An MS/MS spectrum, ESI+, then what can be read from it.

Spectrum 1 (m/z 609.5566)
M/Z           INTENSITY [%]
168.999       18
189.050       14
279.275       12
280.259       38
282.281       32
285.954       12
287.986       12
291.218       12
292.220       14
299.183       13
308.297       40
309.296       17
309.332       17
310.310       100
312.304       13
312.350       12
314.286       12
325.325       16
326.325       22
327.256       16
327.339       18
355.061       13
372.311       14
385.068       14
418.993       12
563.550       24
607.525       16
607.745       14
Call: Precursor loses CH2O2 to 563.550. Peaks explained: 310.310 C20H40NO+, 308.297 C20H38NO+. Ion formula probably C37H73N2O4+. Retention 9.5 min.

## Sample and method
MS platform: maXis
Sample: method: C18 reversed phase, ESI positive, maXis Q-TOF; run type: blank
Study: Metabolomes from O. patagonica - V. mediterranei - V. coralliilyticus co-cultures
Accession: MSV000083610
